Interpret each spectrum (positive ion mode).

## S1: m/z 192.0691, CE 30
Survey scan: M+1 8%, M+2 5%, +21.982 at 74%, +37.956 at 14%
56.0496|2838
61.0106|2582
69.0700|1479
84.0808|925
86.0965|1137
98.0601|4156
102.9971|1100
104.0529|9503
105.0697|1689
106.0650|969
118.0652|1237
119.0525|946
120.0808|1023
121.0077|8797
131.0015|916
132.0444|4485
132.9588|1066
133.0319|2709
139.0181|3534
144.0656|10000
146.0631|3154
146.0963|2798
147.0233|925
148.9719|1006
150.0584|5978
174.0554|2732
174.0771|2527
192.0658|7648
Tentatively N-acetyl-dl-methionine, CSCCC(NC(C)=O)C(=O)O or a related isomer (C7H13NO3S, [M+H]+). Likely class: Carboxylic acids and derivatives. Estimated probability 0.59. Eluted at 0.8 min.
Assigned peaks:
  56.0496 C3H6N+
  61.0106 C2H5S+
  69.0700 C5H9+
  84.0808 C5H10N+
  86.0965 C5H12N+
  98.0601 C5H8NO+
  104.0529 C4H10NS+
  106.0650 C7H8N+
  119.0525 C5H11OS+
  133.0319 C5H9O2S+
  144.0656 C6H10NO3+
  146.0631 C6H12NOS+
  150.0584 C5H12NO2S+
Possible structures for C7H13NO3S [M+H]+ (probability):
  N-acetyl-dl-methionine, CSCCC(NC(C)=O)C(=O)O: 0.46
  other: 0.54

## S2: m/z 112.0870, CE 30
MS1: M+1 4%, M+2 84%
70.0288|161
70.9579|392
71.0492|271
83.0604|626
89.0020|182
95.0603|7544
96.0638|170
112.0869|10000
[M+H]+ of C5H9N3; best candidate, uncertain: Histamine, NCCc1c[nH]cn1. The call may need more than this one scan. Estimated probability 0.68. Eluted at 0.8 min.
Assigned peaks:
  83.0604 C4H7N2+
  95.0603 C5H7N2+
  112.0869 C5H10N3+ precursor
Possible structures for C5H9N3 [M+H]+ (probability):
  Histamine, NCCc1c[nH]cn1: 0.68
  other: 0.32

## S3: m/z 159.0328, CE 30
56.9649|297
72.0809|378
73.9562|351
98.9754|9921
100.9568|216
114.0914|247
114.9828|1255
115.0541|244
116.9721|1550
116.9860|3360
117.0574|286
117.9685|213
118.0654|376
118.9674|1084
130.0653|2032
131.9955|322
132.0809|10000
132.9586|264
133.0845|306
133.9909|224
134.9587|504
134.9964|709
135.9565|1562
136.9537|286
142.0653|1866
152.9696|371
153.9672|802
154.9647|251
Reads as inorganic or metal-containing ion. A better scan would help confirm this. Estimated probability 0.78. The spectrum may be mixed. Eluted at 0.9 min.

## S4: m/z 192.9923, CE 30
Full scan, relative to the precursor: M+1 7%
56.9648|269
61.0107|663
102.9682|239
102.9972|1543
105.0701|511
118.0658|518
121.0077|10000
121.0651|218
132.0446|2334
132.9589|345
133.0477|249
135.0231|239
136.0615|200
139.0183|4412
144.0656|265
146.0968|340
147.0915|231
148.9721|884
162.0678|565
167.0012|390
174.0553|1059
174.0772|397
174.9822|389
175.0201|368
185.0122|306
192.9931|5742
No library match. No formula scored well. Eluted at 1.1 min.

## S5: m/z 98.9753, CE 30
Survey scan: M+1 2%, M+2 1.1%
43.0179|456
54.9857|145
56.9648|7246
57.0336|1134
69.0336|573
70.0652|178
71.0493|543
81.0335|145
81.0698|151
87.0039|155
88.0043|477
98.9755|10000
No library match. No formula scored well. Mass differences fit C2H2O to 56.9648. Eluted at 1.2 min.

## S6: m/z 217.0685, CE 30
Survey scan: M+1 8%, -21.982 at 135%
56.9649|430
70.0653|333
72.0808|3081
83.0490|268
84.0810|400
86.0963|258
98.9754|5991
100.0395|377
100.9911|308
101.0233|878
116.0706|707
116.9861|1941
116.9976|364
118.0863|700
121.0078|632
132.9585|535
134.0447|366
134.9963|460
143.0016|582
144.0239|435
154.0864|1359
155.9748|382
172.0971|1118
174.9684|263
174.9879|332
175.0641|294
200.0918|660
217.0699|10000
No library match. No formula scored well. Low-mass fragments fit 100.0395 C4H6NO2+, 70.0653 C4H8N+. Eluted at 1.3 min.

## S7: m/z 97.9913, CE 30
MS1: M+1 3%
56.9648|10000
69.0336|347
Reads as inorganic or metal-containing ion. A better scan would help confirm this. Estimated probability 0.78. Eluted at 1.4 min.

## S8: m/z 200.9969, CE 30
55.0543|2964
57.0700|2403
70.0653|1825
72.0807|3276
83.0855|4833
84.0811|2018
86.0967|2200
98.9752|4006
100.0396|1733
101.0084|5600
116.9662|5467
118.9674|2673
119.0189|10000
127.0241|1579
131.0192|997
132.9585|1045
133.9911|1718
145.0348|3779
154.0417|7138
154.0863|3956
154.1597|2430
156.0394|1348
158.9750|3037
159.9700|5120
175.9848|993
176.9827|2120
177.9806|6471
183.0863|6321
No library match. No formula scored well. The spectrum may be mixed. Eluted at 1.6 min.

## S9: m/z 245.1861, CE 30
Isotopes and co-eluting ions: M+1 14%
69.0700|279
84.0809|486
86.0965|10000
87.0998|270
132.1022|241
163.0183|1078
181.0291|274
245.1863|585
Tentatively H-Leu-Ile-OH, CCC(C)C(NC(=O)C(N)CC(C)C)C(=O)O or a related isomer (C12H24N2O3, [M+H]+). Likely class: Carboxylic acids and derivatives. Estimated probability 0.51. Eluted at 1.6 min.
Assigned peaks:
  84.0809 C5H10N+
  86.0965 C5H12N+
  245.1863 C12H25N2O3+ precursor
Possible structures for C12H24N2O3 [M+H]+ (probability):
  Isoleucylisoleucine, CCC(C)C(N)C(=O)NC(C(=O)O)C(C)CC: 0.06
  Leucylleucine, CC(C)CC(N)C(=O)NC(CC(C)C)C(=O)O: 0.05
  H-Leu-Ile-OH, CCC(C)C(NC(=O)C(N)CC(C)C)C(=O)O: 0.05
  H-Ile-Leu-OH, CCC(C)C(N)C(=O)NC(CC(C)C)C(=O)O: 0.04
  other: 0.80

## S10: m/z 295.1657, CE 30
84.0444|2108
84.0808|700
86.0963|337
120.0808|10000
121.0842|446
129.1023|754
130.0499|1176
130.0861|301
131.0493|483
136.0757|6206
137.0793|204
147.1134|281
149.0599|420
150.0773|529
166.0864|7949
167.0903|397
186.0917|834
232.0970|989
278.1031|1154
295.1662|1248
[M+H]+ of C15H22N2O4; probably H-Tyr-Leu-OH, CC(C)CC(NC(=O)C(N)Cc1ccc(O)cc1)C(=O)O or a near isomer. Likely class: Carboxylic acids and derivatives. Estimated probability 0.83. The spectrum may be mixed. Eluted at 1.6 min.
Assigned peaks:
  84.0444 C4H6NO+
  84.0808 C5H10N+
  120.0808 C8H10N+
  129.1023 C6H13N2O+
  130.0499 C5H8NO3+
  131.0493 C9H7O+
  136.0757 C8H10NO+
  149.0599 C9H9O2+
  166.0864 C9H12NO2+
  186.0917 C12H12NO+
  232.0970 C13H14NO3+
  295.1662 C15H23N2O4+ precursor
Possible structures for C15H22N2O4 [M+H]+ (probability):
  H-Tyr-Ile-OH, CCC(C)C(NC(=O)C(N)Cc1ccc(O)cc1)C(=O)O: 0.14
  H-Tyr-Leu-OH, CC(C)CC(NC(=O)C(N)Cc1ccc(O)cc1)C(=O)O: 0.13
  other: 0.73

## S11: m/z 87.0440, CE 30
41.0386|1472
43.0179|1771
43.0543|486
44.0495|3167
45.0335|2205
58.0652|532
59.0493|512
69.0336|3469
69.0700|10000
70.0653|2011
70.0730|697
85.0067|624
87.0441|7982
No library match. No formula scored well. Mass differences fit H2O to 69.0336. Low-mass fragments fit 69.0336 C4H5O+, 59.0493 C3H7O+, 45.0335 C2H5O+, 43.0179 C2H3O+, 41.0386 C3H5+. The spectrum may be mixed. Eluted at 1.6 min.

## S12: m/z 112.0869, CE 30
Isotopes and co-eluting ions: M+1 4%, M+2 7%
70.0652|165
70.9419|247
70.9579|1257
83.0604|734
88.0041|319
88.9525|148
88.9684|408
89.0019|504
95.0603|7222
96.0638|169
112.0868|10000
[M+H]+ of C5H9N3; best candidate, uncertain: Histamine, NCCc1c[nH]cn1. The call may need more than this one scan. Estimated probability 0.68. Eluted at 2.2 min.
Assigned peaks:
  83.0604 C4H7N2+
  95.0603 C5H7N2+
  112.0868 C5H10N3+ precursor
Possible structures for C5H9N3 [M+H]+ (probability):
  Histamine, NCCc1c[nH]cn1: 0.68
  other: 0.32

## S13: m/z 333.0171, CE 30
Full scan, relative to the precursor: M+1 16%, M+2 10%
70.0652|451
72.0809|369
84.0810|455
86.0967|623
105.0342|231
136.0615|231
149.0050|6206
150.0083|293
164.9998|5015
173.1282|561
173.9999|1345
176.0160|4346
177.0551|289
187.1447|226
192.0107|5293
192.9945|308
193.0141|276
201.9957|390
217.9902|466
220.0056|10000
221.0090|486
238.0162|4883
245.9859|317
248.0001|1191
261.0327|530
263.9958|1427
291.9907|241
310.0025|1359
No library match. Candidate ion formulas, none certain: C14H9N2O6S+, score 0.55. The first would be C14H8N2O6S as [M+H]+. If C14H9N2O6S+: peaks explained: 263.9958 C11H6NO5S+, 261.0327 C12H9N2O3S+, 248.0001 C11H6NO4S+, 220.0056 C10H6NO3S+, 192.0107 C9H6NO2S+, 176.0160 C9H6NOS+, 164.9998 C8H5O2S+, 149.0050 C8H5OS+. Eluted at 2.2 min.

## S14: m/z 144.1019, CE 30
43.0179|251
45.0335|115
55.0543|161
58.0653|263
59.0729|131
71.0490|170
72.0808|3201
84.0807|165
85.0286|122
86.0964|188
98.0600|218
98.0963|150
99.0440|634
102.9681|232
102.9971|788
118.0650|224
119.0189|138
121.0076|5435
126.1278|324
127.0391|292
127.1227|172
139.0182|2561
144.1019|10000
The ion is C7H14NO2+. Possibly formed in the source. The spectrum may be mixed. Eluted at 2.2 min.

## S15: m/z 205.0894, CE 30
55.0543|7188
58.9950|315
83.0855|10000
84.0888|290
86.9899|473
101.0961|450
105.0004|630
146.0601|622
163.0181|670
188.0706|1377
Best ion formula, uncertain: C9H17O3S+. Estimated probability 0.75. The spectrum may be mixed. Eluted at 2.3 min.
Assigned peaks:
  55.0543 C4H7+
  83.0855 C6H11+
  86.9899 C3H3OS+
  101.0961 C6H13O+
  105.0004 C3H5O2S+
Possible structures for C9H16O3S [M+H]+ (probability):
  6-hydroxyhexyl 2-sulfanylprop-2-enoate, C=C(S)C(=O)OCCCCCCO: 0.24
  other: 0.76

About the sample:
Organism: Medicago sativa (alfalfa silage)
Acquired on: Thermo Orbitrap Exploris 120
Study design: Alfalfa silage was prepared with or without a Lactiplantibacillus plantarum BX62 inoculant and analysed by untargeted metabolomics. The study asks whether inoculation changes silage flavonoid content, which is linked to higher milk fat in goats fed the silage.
Treatment: no inoculation (water spray control)
Method: positive mode
Material: alfalfa silage
Sample: sample source: CK Silage; factor: No inoculation
Project: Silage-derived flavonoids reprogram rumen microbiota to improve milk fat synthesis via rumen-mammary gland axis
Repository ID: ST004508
